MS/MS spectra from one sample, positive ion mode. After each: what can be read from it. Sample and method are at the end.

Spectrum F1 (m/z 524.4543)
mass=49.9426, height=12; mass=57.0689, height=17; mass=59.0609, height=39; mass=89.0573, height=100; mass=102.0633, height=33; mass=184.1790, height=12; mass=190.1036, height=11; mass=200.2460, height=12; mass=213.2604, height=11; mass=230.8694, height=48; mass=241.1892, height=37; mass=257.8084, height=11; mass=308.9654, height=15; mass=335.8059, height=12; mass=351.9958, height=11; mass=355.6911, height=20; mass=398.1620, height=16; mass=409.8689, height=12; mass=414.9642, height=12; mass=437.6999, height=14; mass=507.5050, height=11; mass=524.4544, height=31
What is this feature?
Tentative composition C28H62NO7+. This scan alone may not settle the call. Much of the strong signal is not assigned to this ion. Retention time: 3.4 min.

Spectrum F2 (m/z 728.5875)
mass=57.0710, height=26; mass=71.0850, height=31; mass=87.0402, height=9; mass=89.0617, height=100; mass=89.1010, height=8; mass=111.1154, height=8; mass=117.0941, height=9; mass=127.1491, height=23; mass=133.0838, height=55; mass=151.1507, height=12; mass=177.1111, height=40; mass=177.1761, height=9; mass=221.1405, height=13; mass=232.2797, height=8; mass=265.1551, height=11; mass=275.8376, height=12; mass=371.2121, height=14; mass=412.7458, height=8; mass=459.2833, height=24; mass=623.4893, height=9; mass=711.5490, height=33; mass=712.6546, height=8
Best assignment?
Tentative composition C38H82NO11+. This scan alone may not settle the call. Retention time: 3.7 min.

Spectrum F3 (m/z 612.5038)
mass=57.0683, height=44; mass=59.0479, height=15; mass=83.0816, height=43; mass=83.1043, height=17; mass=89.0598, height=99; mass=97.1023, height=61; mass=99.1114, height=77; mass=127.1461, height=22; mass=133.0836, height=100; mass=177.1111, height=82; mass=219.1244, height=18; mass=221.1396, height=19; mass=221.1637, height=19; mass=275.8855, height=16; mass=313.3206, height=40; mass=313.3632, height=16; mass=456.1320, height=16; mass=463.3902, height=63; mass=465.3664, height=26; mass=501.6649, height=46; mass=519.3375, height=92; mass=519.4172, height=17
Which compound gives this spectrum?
Tentative composition C32H70NO9+. Much of the strong signal is not assigned to this ion. Retention time: 3.3 min.

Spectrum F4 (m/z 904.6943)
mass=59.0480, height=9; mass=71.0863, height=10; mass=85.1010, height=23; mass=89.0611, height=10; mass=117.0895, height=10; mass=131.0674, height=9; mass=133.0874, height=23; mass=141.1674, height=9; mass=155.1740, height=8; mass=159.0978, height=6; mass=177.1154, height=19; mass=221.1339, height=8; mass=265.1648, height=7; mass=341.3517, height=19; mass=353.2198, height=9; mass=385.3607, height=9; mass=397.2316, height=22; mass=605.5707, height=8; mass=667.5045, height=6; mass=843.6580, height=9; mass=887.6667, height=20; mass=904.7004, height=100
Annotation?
Mass differences fit NH3 to 887.6667. Small ions: 85.1010 C6H13+. Retention time: 3.6 min.

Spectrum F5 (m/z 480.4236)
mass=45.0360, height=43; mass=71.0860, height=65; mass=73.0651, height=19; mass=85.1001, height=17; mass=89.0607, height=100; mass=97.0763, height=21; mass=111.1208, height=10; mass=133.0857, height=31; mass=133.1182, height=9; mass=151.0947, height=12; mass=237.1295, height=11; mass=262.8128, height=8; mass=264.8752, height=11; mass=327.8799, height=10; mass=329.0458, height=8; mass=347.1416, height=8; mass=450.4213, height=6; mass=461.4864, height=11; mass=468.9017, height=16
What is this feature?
Small ions: 133.0857 C6H13O3+, 97.0763 C5H9N2+, 73.0651 C4H9O+, 71.0860 C5H11+. Often a marker: 133.0857 (polyethylene glycol unit); isomers are possible. Retention time: 3.4 min.

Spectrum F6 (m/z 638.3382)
mass=57.0711, height=5; mass=121.1000, height=2; mass=193.0404, height=2; mass=213.1608, height=3; mass=215.1417, height=8 (C15H19O+); mass=223.0508, height=10 (C11H12O3P+); mass=241.1950, height=4; mass=243.1743, height=2; mass=271.2052, height=19 (C19H27O+); mass=279.1138, height=18 (C15H20O3P+); mass=335.1772, height=31; mass=397.0605, height=2; mass=433.1555, height=2; mass=453.1246, height=18; mass=509.1858, height=100 (C25H35O7P2+); mass=509.3904, height=3; mass=510.1943, height=3; mass=565.2486, height=54 (C29H43O7P2+ (loss of C4H11N)); mass=565.4547, height=2; mass=621.3113, height=92 (C33H51O7P2+ (loss of NH3)); mass=621.5310, height=2; mass=622.3099, height=3
Identity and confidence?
Tentative composition C33H54NO7P2+. Retention time: 3.6 min.
Candidates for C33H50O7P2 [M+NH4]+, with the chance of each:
39% CC(C)(C)c1ccc(OP2OCC3(CO2)COP(=O)(Oc2ccc(C(C)(C)C)cc2C(C)(C)C)OC3)c(C(C)(C)C)c1
61% something else

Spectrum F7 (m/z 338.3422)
mass=43.0577, height=9; mass=57.0703, height=14 (C4H9+); mass=57.0858, height=7; mass=58.0651, height=6 (C3H8N+); mass=59.0597, height=10; mass=60.0654, height=4; mass=69.0769, height=3; mass=71.0497, height=18 (C4H7O+); mass=71.0842, height=17; mass=83.0493, height=6 (C5H7O+); mass=88.0735, height=17; mass=95.0843, height=4; mass=95.1094, height=5; mass=100.0050, height=7; mass=107.0890, height=5; mass=121.0995, height=5; mass=127.0971, height=7; mass=152.1555, height=4; mass=205.2299, height=4; mass=256.2632, height=100 (C16H34NO+ (loss of C6H10)); mass=286.0252, height=7; mass=297.0371, height=4
What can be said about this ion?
Likely formula C22H43NO ([M+H]+, ion C22H44NO+). Retention time: 3.6 min.

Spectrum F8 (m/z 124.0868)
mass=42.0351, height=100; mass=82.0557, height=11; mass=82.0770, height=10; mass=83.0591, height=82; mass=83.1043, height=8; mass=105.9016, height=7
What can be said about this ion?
Tentative composition C6H10N3+. Retention time: 3.4 min.

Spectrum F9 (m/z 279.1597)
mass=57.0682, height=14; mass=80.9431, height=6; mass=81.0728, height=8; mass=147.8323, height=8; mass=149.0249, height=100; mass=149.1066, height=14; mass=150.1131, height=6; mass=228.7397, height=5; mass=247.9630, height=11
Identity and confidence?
Likely formula C16H22O4 ([M+H]+, ion C16H23O4+). Much of the strong signal is not assigned to this ion. Retention time: 3.5 min.

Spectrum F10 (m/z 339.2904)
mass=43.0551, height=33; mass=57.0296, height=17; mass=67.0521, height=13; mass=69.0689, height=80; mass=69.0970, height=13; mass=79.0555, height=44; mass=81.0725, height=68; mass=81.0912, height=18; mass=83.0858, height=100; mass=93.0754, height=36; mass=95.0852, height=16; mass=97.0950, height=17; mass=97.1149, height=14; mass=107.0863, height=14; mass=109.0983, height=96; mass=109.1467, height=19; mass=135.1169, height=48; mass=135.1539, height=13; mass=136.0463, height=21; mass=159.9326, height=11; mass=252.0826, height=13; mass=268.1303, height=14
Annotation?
Ion formula C21H39O3+; adduct and structure open. Much of the strong signal is not assigned to this ion. Retention time: 3.2 min.

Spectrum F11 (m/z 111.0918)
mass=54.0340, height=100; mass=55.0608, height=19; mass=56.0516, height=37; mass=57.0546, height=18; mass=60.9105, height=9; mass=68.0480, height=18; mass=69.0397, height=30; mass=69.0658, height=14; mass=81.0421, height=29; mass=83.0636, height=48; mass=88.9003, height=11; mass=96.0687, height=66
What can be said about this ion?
Ion formula C6H11N2+; adduct and structure open. Retention time: 3.3 min.

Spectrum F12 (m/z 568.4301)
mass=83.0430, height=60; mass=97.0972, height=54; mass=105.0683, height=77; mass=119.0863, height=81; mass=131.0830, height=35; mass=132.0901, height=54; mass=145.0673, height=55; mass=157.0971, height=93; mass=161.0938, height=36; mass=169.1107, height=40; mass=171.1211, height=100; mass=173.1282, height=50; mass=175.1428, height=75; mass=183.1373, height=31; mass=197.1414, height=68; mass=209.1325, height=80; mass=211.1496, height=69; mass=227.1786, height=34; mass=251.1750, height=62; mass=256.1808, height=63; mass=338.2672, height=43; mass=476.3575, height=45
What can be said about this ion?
Small ions: 173.1282 C8H17N2O2+, 157.0971 C7H13N2O2+. Retention time: 3.5 min.

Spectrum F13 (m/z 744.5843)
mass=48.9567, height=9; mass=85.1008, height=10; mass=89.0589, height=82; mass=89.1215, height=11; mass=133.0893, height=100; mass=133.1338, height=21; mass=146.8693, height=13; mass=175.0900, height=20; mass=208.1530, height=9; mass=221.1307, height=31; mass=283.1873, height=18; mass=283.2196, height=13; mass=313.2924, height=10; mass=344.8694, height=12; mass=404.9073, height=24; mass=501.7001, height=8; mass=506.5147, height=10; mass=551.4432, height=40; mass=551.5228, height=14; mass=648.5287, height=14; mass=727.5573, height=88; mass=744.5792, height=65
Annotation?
Mass differences fit NH3 to 727.5573. Small ions: 133.1338 C6H17N2O+, 89.0589 C4H9O2+, 85.1008 C6H13+. Often a marker: 89.0589 (polyethylene glycol unit); isomers are possible. Retention time: 3.3 min.

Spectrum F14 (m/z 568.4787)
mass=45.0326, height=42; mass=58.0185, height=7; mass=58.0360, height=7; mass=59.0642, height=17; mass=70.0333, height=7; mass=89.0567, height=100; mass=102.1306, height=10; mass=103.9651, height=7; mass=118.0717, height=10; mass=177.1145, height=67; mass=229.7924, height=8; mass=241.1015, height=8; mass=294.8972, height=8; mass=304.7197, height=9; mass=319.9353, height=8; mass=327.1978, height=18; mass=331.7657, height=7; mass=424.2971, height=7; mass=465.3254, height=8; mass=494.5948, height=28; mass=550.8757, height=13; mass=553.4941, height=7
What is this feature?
Tentative composition C30H66NO8+. Much of the strong signal is not assigned to this ion. Retention time: 3.3 min.

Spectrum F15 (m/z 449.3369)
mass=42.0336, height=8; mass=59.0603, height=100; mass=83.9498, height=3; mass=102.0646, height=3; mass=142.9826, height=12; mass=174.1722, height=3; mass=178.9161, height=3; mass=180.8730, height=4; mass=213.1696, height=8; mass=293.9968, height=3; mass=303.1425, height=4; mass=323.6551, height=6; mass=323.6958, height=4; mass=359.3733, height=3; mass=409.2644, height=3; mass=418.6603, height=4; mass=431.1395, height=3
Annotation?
Small ions: 59.0603 C2H7N2+, 42.0336 C2H4N+. Retention time: 3.3 min.

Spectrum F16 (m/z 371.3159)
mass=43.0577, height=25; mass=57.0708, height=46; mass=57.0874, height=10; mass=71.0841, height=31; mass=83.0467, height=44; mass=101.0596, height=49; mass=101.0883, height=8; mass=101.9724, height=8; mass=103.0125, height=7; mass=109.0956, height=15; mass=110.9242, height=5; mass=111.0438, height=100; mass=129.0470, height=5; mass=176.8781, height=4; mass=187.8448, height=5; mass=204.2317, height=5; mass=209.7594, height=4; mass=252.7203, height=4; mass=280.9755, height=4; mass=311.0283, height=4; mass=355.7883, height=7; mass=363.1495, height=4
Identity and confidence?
Ion formula C22H43O4+; adduct and structure open. Retention time: 3.5 min.

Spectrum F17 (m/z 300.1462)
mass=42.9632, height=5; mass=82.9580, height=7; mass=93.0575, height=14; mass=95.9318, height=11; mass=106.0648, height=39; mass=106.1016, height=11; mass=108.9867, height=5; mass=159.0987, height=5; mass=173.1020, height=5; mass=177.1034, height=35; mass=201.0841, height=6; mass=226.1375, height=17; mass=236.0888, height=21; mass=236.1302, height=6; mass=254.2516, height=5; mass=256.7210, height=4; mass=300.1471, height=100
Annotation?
Mass differences fit CH2O2 + H2O to 236.1302. Small ions: 106.0648 C7H8N+. Retention time: 3.4 min.

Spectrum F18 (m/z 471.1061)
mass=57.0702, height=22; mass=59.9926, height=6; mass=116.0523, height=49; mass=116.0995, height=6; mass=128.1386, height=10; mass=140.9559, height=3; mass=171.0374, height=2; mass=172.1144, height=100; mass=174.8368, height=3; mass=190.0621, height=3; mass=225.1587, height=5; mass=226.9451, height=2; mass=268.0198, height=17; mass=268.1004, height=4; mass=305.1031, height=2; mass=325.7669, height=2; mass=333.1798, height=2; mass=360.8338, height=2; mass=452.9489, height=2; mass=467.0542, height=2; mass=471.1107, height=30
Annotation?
Reads as aluminium adduct ion (AlC17H25O12Na+). Retention time: 3.3 min.

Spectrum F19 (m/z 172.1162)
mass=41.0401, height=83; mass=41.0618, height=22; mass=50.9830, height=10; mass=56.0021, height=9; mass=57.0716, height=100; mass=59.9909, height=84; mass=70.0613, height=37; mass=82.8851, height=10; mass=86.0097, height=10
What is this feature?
Ion formula C9H18NS+; adduct and structure open. This scan alone may not settle the call. Much of the strong signal is not assigned to this ion. Retention time: 3.2 min.

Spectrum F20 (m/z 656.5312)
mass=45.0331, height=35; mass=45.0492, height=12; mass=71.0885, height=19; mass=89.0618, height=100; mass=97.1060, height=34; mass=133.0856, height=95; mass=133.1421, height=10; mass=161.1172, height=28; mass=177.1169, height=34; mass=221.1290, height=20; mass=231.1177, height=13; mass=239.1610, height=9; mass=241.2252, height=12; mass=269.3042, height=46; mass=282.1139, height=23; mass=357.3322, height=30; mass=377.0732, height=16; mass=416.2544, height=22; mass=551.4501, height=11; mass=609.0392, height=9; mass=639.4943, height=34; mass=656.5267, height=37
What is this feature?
Likely formula C34H70O10 ([M+NH4]+, ion C34H74NO10+). Much of the strong signal is not assigned to this ion. Retention time: 3.3 min.

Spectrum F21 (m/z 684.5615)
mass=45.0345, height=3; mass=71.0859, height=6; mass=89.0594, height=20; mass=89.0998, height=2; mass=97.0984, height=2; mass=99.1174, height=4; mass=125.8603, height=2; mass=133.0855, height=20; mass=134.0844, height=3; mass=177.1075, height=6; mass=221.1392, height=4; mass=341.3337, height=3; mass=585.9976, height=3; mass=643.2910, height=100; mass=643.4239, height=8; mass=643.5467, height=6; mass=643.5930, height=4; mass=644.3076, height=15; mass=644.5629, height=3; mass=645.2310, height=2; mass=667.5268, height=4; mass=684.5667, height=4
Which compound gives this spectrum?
Tentative composition C36H78NO10+. Much of the strong signal is not assigned to this ion. Retention time: 3.7 min.

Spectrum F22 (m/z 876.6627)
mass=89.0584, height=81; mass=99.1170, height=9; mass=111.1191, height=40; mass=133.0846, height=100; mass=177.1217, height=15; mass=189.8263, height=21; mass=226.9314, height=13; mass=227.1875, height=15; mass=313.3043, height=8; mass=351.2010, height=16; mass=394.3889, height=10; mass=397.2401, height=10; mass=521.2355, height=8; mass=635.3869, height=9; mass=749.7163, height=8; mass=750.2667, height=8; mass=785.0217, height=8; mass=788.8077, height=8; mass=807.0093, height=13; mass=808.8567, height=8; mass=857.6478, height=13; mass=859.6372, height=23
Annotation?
Tentative composition C44H94NO15+. Retention time: 3.2 min.

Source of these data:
Species: Arabidopsis thaliana
Genotype: transgenic line 133 (introduced gene)
Method: Q-TOF positive MS/MS
Dataset: Metabolomics Workbench ST000320 - GNPS - Single treatment gene impact on Arabidopsis metabolites
Tags: Metabolomics Workbench, ST000320, Metabolomics
